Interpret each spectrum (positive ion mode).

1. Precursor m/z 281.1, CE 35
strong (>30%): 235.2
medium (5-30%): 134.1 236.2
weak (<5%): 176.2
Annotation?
Ion formula probably C14H21N2O4+. This spectrum alone may not be enough to confirm it. RT = 925 s

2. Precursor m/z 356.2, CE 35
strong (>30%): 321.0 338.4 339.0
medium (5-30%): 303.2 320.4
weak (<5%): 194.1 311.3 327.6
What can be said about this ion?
Ion formula probably C13H26NO10+. This spectrum alone may not be enough to confirm it. RT = 941 s

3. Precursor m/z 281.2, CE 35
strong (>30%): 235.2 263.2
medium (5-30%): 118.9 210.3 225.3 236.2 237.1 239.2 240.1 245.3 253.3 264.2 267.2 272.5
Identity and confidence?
Ion formula probably C12H25O7+. This spectrum alone may not be enough to confirm it. RT = 964 s

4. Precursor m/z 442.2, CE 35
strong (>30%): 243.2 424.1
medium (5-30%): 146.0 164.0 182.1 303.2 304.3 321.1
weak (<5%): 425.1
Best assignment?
Ion formula probably C19H28N3O7S+. This spectrum alone may not be enough to confirm it. RT = 966 s

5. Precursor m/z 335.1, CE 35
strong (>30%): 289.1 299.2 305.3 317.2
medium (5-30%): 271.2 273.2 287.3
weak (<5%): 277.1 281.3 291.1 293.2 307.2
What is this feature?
Ion formula probably C16H19N2O6+. This spectrum alone may not be enough to confirm it. RT = 1008 s

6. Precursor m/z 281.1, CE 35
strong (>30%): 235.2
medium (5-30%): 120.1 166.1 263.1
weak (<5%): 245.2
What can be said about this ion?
Ion formula probably C13H17N2O5+. This spectrum alone may not be enough to confirm it. RT = 1050 s

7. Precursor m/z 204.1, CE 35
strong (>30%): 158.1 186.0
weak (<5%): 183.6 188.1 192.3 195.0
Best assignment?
Ion formula probably C8H14NO5+. This spectrum alone may not be enough to confirm it. RT = 1056 s

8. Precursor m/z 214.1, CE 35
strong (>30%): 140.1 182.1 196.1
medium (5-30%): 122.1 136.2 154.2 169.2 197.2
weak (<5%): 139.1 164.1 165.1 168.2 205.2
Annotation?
Ion formula probably C10H16NO4+. This spectrum alone may not be enough to confirm it. RT = 1071 s

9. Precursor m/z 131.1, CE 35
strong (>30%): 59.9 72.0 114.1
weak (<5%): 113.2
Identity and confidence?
Ion formula probably C5H15N4+. This spectrum alone may not be enough to confirm it. RT = 1072 s

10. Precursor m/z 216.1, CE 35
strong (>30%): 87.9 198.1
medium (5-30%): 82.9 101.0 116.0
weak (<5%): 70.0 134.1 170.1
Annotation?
Ion formula probably C9H14NO5+. This spectrum alone may not be enough to confirm it. RT = 1118 s

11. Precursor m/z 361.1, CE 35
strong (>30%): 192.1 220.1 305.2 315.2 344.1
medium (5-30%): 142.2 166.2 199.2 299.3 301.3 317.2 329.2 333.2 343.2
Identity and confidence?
Ion formula probably C18H21N2O6+. This spectrum alone may not be enough to confirm it. RT = 1129 s

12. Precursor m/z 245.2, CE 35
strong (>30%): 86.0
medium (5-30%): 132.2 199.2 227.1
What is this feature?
Ion formula probably C12H25N2O3+. This spectrum alone may not be enough to confirm it. RT = 1137 s

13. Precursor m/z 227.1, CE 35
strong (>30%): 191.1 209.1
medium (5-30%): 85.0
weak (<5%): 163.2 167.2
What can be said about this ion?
Ion formula probably C12H19O4+. This spectrum alone may not be enough to confirm it. RT = 1162 s

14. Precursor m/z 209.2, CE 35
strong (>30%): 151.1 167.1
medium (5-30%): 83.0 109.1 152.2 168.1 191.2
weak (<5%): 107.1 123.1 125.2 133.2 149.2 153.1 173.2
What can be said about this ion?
Ion formula probably C13H21O2+. This spectrum alone may not be enough to confirm it. RT = 1178 s

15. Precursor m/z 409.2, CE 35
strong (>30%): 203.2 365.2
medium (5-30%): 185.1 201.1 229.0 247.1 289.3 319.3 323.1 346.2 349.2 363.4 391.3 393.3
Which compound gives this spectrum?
Ion formula probably C19H30NaO8+. This spectrum alone may not be enough to confirm it. RT = 1184 s

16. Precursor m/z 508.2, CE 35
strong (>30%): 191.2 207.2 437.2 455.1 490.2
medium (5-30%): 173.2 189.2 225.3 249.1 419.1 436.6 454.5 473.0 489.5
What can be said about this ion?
Ion formula probably C22H38NO12+. This spectrum alone may not be enough to confirm it. RT = 1207 s

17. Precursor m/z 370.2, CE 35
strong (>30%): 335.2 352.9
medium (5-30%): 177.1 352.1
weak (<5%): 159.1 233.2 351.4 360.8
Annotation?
Ion formula probably C14H28NO10+. This spectrum alone may not be enough to confirm it. RT = 1210 s

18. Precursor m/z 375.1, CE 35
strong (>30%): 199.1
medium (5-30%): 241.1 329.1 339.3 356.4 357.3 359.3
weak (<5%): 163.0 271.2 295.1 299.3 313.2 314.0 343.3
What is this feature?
Ion formula probably C14H24NaO10+. This spectrum alone may not be enough to confirm it. RT = 1210 s

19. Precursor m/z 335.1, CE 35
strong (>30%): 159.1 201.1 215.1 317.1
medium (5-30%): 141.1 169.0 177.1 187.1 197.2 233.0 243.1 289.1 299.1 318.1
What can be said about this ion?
Ion formula probably C14H23O9+. This spectrum alone may not be enough to confirm it. RT = 1211 s

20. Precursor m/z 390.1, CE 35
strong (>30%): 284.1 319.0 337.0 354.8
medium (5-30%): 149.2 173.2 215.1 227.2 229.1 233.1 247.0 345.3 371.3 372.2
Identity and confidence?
Ion formula probably C16H24NO10+. This spectrum alone may not be enough to confirm it. RT = 1221 s

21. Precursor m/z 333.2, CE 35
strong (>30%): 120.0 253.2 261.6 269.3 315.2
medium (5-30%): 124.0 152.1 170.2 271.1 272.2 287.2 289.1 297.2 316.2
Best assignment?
Ion formula probably C14H25N2O7+. This spectrum alone may not be enough to confirm it. RT = 1223 s

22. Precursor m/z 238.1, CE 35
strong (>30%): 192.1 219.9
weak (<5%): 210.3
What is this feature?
Ion formula probably C11H12NO5+. This spectrum alone may not be enough to confirm it. RT = 1225 s

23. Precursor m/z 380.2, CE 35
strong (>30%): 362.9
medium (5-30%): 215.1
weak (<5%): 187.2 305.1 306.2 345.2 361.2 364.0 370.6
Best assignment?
Ion formula probably C18H26N3O6+. This spectrum alone may not be enough to confirm it. RT = 1245 s

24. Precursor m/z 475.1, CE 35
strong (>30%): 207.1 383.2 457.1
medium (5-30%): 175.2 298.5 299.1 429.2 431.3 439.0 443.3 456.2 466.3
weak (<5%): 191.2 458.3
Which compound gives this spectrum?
Ion formula probably C20H27O13+. This spectrum alone may not be enough to confirm it. RT = 1257 s

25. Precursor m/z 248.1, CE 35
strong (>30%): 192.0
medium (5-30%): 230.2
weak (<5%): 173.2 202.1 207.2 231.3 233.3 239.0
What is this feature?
Ion formula probably C10H18NO6+. This spectrum alone may not be enough to confirm it. RT = 1258 s

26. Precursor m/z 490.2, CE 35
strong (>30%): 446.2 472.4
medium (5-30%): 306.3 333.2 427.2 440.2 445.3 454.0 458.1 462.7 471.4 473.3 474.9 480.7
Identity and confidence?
Ion formula probably C22H36NO11+. This spectrum alone may not be enough to confirm it. RT = 1263 s

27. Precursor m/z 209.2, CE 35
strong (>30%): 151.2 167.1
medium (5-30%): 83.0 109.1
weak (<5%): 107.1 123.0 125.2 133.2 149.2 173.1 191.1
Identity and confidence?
Ion formula probably C13H21O2+. This spectrum alone may not be enough to confirm it. RT = 1272 s

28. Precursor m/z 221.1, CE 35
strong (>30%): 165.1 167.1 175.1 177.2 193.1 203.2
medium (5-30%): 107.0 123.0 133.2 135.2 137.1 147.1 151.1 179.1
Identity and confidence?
Ion formula probably C13H17O3+. This spectrum alone may not be enough to confirm it. RT = 1301 s

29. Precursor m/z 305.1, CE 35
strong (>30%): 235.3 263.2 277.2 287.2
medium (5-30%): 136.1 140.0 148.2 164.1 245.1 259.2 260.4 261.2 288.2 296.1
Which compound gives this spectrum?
Ion formula probably C16H21N2O4+. This spectrum alone may not be enough to confirm it. RT = 1344 s

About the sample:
Listed for the study as a whole: Medicago truncatula, blank sample
MS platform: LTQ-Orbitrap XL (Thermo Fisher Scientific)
This injection: tissue: shoot; treatment: 34S-labeled; cultivar: Jemalong A17
Dataset: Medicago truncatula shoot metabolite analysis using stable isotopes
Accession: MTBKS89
